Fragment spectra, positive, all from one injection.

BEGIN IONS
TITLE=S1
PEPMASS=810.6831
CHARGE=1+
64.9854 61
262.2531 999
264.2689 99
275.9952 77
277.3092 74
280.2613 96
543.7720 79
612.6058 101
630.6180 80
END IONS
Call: Assigned ions: 264.2689 C18H34N+, 262.2531 C18H32N+. Likely the lipid HexCer 42:2;O2 (C48H91NO8, [M+H]+). Estimated probability 0.87.

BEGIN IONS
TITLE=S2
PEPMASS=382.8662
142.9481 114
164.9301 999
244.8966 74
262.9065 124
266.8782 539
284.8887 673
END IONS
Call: Reads as inorganic or metal-containing ion. Estimated probability 0.80.

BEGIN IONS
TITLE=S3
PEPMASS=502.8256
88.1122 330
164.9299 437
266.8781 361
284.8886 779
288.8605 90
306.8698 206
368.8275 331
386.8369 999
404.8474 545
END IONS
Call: Reads as inorganic or metal-containing ion. Estimated probability 0.80.

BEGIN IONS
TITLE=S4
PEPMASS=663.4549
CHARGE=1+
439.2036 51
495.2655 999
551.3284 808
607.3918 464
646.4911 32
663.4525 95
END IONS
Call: Losses from the precursor: C4H8 to 607.3918. Fragment formulas: 607.3918 C38H56O4P+, 551.3284 C34H48O4P+, 495.2655 C30H40O4P+. Likely Tris(2,4-di-tert-butylphenyl)phosphate, CC(C)(C)c1ccc(OP(=O)(Oc2ccc(C(C)(C)C)cc2C(C)(C)C)Oc2ccc(C(C)(C)C)cc2C(C)(C)C)c(C(C)(C)C)c1 (C42H63O4P, [M+H]+). Class: Organic phosphoric acids and derivatives. Estimated probability 0.80.
Structure candidates for C42H63O4P [M+H]+, most likely first: Tris(2,4-di-tert-butylphenyl)phosphate, CC(C)(C)c1ccc(OP(=O)(Oc2ccc(C(C)(C)C)cc2C(C)(C)C)Oc2ccc(C(C)(C)C)cc2C(C)(C)C)c(C(C)(C)C)c1 (0.80); tris(3,5-ditert-butylphenyl) phosphate, CC(C)(C)c1cc(OP(=O)(Oc2cc(C(C)(C)C)cc(C(C)(C)C)c2)Oc2cc(C(C)(C)C)cc(C(C)(C)C)c2)cc(C(C)(C)C)c1 (0.04); none of these (0.16)

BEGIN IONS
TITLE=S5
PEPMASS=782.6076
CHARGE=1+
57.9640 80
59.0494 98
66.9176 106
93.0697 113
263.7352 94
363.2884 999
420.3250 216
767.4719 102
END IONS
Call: Fragment formulas: 363.2884 C23H39O3+, 93.0697 C7H9+, 59.0494 C3H7O+. Best ion formula, uncertain: C45H85NO7P+. Estimated probability 0.89.

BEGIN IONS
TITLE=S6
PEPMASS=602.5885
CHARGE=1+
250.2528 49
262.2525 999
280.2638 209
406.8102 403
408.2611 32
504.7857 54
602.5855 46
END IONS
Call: Main product ions: 280.2638 C18H34NO+, 262.2525 C18H32N+. A weak lead: Cer 40:2;O2, C40H77NO3, [M+H-H2O]+. Estimated probability 0.64.

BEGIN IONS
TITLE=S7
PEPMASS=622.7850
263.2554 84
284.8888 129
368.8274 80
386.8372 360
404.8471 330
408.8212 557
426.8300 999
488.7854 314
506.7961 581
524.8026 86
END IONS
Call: Reads as inorganic or metal-containing ion. Estimated probability 0.80.

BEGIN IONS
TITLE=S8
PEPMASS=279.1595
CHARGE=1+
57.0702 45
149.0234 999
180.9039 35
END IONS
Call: Peaks explained: 149.0234 C8H5O3+, 57.0702 C4H9+. Ion C16H23O4+, likely [M+H]+ of C16H22O4; structure open. Class: Benzene and substituted derivatives. Estimated probability 0.77.
Structure candidates for C16H22O4 [M+H]+, most likely first: Dibutyl phthalate, CCCCOC(=O)c1ccccc1C(=O)OCCCC (0.47); Octyl hydrogen phthalate, CCCCCCCCOC(=O)c1ccccc1C(=O)O (0.09); Diisobutyl phthalate, CC(C)COC(=O)c1ccccc1C(=O)OCC(C)C (0.07); Butyl isobutyl phthalate, CCCCOC(=O)c1ccccc1C(=O)OCC(C)C (0.05); none of these (0.32)

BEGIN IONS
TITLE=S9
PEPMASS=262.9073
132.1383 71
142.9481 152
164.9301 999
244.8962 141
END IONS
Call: Reads as inorganic or metal-containing ion. Estimated probability 0.80.

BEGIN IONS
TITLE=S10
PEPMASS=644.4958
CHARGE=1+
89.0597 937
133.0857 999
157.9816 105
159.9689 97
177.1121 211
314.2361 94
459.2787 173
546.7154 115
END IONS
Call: Assigned ions: 459.2787 C20H43O11+, 177.1121 C8H17O4+, 133.0857 C6H13O3+, 89.0597 C4H9O2+. Ion C32H70NO11+, likely [M+NH4]+ of C32H66O11; structure open. Class: Organooxygen compounds. Estimated probability 0.87.
Structure candidates for C32H66O11 [M+NH4]+, most likely first: CCCCCCCCCCCCOCCOCCOCCOCCOCCOCCOCCOCCOCCOCCO (0.37); CC(C)CC(C)CC(CC(C)C)OCCOCCOCCOCCOCCOCCOCCOCCOCCOCCO (0.06); CCCCCCCCCCC(C)OCCOCCOCCOCCOCCOCCOCCOCCOCCOCCO (in silico) (0.04); none of these (0.53)

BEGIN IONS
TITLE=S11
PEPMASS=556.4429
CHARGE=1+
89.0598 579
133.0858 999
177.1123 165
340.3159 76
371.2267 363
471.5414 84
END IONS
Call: Fragment formulas: 371.2267 C16H35O9+, 177.1123 C8H17O4+, 133.0858 C6H13O3+, 89.0598 C4H9O2+. [M+NH4]+ of C28H58O9; probably Octaethylene glycol monododecyl ether, CCCCCCCCCCCCOCCOCCOCCOCCOCCOCCOCCOCCO or a near isomer. Class: Organooxygen compounds. Estimated probability 0.75.
Structure candidates for C28H58O9 [M+NH4]+, most likely first: Octaethylene glycol monododecyl ether, CCCCCCCCCCCCOCCOCCOCCOCCOCCOCCOCCOCCO (0.75); none of these (0.25)

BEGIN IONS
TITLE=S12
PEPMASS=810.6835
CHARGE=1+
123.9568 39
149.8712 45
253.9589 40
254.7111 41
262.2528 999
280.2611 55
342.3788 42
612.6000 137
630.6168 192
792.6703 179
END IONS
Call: Losses from the precursor: H2O to 792.6703. Peaks explained: 792.6703 C48H90NO7+, 630.6168 C42H80NO2+, 262.2528 C18H32N+. Likely the lipid HexCer 42:2;O2 (C48H91NO8, [M+H]+). Estimated probability 0.87.

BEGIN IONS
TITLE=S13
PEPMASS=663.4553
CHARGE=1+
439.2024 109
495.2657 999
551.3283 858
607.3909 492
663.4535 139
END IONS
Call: Losses from the precursor: C4H8 to 607.3909. Fragment formulas: 607.3909 C38H56O4P+, 551.3283 C34H48O4P+, 495.2657 C30H40O4P+, 439.2024 C26H32O4P+. Likely Tris(2,4-di-tert-butylphenyl)phosphate, CC(C)(C)c1ccc(OP(=O)(Oc2ccc(C(C)(C)C)cc2C(C)(C)C)Oc2ccc(C(C)(C)C)cc2C(C)(C)C)c(C(C)(C)C)c1 (C42H63O4P, [M+H]+). Class: Organic phosphoric acids and derivatives. Estimated probability 0.80.
Structure candidates for C42H63O4P [M+H]+, most likely first: Tris(2,4-di-tert-butylphenyl)phosphate, CC(C)(C)c1ccc(OP(=O)(Oc2ccc(C(C)(C)C)cc2C(C)(C)C)Oc2ccc(C(C)(C)C)cc2C(C)(C)C)c(C(C)(C)C)c1 (0.80); tris(3,5-ditert-butylphenyl) phosphate, CC(C)(C)c1cc(OP(=O)(Oc2cc(C(C)(C)C)cc(C(C)(C)C)c2)Oc2cc(C(C)(C)C)cc(C(C)(C)C)c2)cc(C(C)(C)C)c1 (0.04); none of these (0.16)

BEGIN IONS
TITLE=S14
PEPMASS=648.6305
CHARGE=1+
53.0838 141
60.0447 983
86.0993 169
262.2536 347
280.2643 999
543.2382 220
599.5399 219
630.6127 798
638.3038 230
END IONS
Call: Best ion formula, uncertain: C42H82NO3+. A better scan would help confirm this. Estimated probability 0.69.

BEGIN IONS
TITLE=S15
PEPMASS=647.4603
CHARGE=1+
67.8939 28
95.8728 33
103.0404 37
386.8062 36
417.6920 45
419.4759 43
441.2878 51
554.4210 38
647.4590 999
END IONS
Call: Ion formula C42H64O3P+; adduct and structure open. A better scan would help confirm this.

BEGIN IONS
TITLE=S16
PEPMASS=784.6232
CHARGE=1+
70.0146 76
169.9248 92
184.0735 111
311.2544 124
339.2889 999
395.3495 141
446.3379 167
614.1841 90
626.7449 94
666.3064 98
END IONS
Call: Ion formula C45H87NO7P+; adduct and structure open. Class: Glycerophospholipids. A better scan would help confirm this. Estimated probability 0.98.

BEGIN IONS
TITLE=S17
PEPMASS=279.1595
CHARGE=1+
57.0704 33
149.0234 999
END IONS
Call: Tentatively Dibutyl phthalate, CCCCOC(=O)c1ccccc1C(=O)OCCCC or a related isomer (C16H22O4, [M+H]+). Class: Benzene and substituted derivatives. Estimated probability 0.52.
Structure candidates for C16H22O4 [M+H]+, most likely first: Dibutyl phthalate, CCCCOC(=O)c1ccccc1C(=O)OCCCC (0.39); Octyl hydrogen phthalate, CCCCCCCCOC(=O)c1ccccc1C(=O)O (0.12); Butyl isobutyl phthalate, CCCCOC(=O)c1ccccc1C(=O)OCC(C)C (0.07); Diisobutyl phthalate, CC(C)COC(=O)c1ccccc1C(=O)OCC(C)C (0.06); none of these (0.36)

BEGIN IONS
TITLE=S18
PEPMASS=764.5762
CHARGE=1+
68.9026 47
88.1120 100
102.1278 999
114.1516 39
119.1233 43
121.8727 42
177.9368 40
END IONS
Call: Fragments with one fitting formula: 102.1278 C6H16N+, 88.1120 C5H14N+.

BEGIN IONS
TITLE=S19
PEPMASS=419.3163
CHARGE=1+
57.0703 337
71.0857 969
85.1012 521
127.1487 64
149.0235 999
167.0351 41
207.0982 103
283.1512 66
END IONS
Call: Ranked ion formulas (unconfirmed): C26H43O4+ 0.88. The first would be C26H42O4 as [M+H]+. Assuming C26H43O4+: fragment formulas: 149.0235 C8H5O3+, 71.0857 C5H11+. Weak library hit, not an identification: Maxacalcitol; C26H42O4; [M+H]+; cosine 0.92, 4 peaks. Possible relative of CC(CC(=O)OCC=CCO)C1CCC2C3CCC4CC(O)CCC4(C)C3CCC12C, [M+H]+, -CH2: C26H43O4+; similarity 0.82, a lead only.

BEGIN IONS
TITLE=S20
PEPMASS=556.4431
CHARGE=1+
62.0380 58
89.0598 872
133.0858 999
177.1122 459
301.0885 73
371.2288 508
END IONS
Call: Peaks explained: 371.2288 C16H35O9+, 177.1122 C8H17O4+, 133.0858 C6H13O3+, 89.0598 C4H9O2+. [M+NH4]+ of C28H58O9; probably Octaethylene glycol monododecyl ether, CCCCCCCCCCCCOCCOCCOCCOCCOCCOCCOCCOCCO or a near isomer. Estimated probability 0.75.
Structure candidates for C28H58O9 [M+NH4]+, most likely first: Octaethylene glycol monododecyl ether, CCCCCCCCCCCCOCCOCCOCCOCCOCCOCCOCCOCCO (0.75); none of these (0.25)

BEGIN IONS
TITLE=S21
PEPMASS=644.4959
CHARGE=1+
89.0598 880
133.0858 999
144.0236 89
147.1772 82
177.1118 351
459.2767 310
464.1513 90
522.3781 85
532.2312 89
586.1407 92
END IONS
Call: Fragments with one fitting formula: 133.0858 C6H13O3+, 89.0598 C4H9O2+. Commonly read as 133.0858 (polyethylene glycol unit), 89.0598 (polyethylene glycol unit), though other structures fit.

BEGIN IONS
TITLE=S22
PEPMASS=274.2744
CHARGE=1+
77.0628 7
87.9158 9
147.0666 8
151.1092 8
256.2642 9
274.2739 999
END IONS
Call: Losses from the precursor: H2O to 256.2642. Ion formula C16H36NO2+; adduct and structure open.

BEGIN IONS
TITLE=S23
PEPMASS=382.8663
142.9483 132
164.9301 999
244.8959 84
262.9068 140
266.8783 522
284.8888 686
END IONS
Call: Reads as inorganic or metal-containing ion. Estimated probability 0.80.

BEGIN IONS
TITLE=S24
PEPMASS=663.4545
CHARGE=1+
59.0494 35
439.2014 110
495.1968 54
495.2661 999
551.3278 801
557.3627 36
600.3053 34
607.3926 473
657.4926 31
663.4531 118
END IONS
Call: Losses from the precursor: C4H8 to 607.3926. Fragment formulas: 607.3926 C38H56O4P+, 551.3278 C34H48O4P+, 495.2661 C30H40O4P+. Likely Tris(2,4-di-tert-butylphenyl)phosphate, CC(C)(C)c1ccc(OP(=O)(Oc2ccc(C(C)(C)C)cc2C(C)(C)C)Oc2ccc(C(C)(C)C)cc2C(C)(C)C)c(C(C)(C)C)c1 (C42H63O4P, [M+H]+). Class: Organic phosphoric acids and derivatives. Estimated probability 0.79.
Structure candidates for C42H63O4P [M+H]+, most likely first: Tris(2,4-di-tert-butylphenyl)phosphate, CC(C)(C)c1ccc(OP(=O)(Oc2ccc(C(C)(C)C)cc2C(C)(C)C)Oc2ccc(C(C)(C)C)cc2C(C)(C)C)c(C(C)(C)C)c1 (0.79); tris(3,5-ditert-butylphenyl) phosphate, CC(C)(C)c1cc(OP(=O)(Oc2cc(C(C)(C)C)cc(C(C)(C)C)c2)Oc2cc(C(C)(C)C)cc(C(C)(C)C)c2)cc(C(C)(C)C)c1 (0.04); none of these (0.17)

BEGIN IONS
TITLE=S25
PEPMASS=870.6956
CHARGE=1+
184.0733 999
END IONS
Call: Ion C50H97NO8P+, likely [M+H]+ of C50H96NO8P; structure open. Class: Glycerophospholipids. Estimated probability 0.90.

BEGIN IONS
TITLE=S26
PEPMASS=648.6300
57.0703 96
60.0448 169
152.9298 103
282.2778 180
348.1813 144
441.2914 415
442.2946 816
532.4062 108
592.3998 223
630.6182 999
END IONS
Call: Losses from the precursor: H2O to 630.6182. Assigned ions: 630.6182 C42H80NO2+, 60.0448 C2H6NO+. Best ion formula, uncertain: C42H82NO3+.

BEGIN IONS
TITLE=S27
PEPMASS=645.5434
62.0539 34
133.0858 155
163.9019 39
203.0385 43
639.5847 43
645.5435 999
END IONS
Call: Ion formula C39H74NaO5+; adduct and structure open. Another ion of the same compound would help confirm this.

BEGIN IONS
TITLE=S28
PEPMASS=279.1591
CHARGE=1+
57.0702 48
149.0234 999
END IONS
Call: Assigned ions: 149.0234 C8H5O3+, 57.0702 C4H9+. Ion C16H23O4+, likely [M+H]+ of C16H22O4; structure open. Class: Benzene and substituted derivatives. Estimated probability 0.77.
Structure candidates for C16H22O4 [M+H]+, most likely first: Dibutyl phthalate, CCCCOC(=O)c1ccccc1C(=O)OCCCC (0.47); Octyl hydrogen phthalate, CCCCCCCCOC(=O)c1ccccc1C(=O)O (0.09); Diisobutyl phthalate, CC(C)COC(=O)c1ccccc1C(=O)OCC(C)C (0.07); Butyl isobutyl phthalate, CCCCOC(=O)c1ccccc1C(=O)OCC(C)C (0.06); none of these (0.31)

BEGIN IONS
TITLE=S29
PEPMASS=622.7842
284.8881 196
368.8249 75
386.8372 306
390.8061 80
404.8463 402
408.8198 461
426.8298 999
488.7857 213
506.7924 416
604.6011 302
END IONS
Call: Reads as inorganic or metal-containing ion. Estimated probability 0.80.

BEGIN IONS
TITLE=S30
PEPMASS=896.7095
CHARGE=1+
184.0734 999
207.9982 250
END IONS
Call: Likely the lipid PC 44:3 (C52H98NO8P, [M+H]+). Estimated probability 0.81.

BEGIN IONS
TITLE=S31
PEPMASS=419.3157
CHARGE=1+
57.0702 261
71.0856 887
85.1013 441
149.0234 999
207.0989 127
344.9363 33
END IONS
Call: Ranked ion formulas (unconfirmed): C26H43O4+ 0.89. The first would be C26H42O4 as [M+H]+. Assuming C26H43O4+: fragment formulas: 149.0234 C8H5O3+, 85.1013 C6H13+, 71.0856 C5H11+. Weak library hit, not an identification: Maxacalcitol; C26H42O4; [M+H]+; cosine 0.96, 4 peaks.

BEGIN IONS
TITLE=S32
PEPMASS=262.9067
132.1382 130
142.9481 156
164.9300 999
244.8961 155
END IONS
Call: Reads as inorganic or metal-containing ion. Estimated probability 0.80.

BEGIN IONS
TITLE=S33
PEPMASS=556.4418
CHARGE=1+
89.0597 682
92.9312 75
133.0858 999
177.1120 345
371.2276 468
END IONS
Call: Assigned ions: 371.2276 C16H35O9+, 177.1120 C8H17O4+, 133.0858 C6H13O3+, 89.0597 C4H9O2+. [M+NH4]+ of C28H58O9; probably Octaethylene glycol monododecyl ether, CCCCCCCCCCCCOCCOCCOCCOCCOCCOCCOCCOCCO or a near isomer. Class: Organooxygen compounds. Estimated probability 0.75.
Structure candidates for C28H58O9 [M+NH4]+, most likely first: Octaethylene glycol monododecyl ether, CCCCCCCCCCCCOCCOCCOCCOCCOCCOCCOCCOCCO (0.75); none of these (0.25)

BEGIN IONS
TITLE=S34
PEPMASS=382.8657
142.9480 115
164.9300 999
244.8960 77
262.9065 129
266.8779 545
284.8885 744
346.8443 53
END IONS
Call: Reads as inorganic or metal-containing ion. Estimated probability 0.80.

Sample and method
Species: Homo sapiens
Instrument: Thermo Q Exactive Orbitrap
This injection: strain: 22Rv1; extract: butanol-methanol 1:1; genotype: THEM6 knockout 2 (CRISPR); material: prostate cancer cells; condition: 22rv1_T6_KO2; chromatography: Reversed phase; Acquity CSH C18 (100 x 2.1mm, 1.7um)
Title: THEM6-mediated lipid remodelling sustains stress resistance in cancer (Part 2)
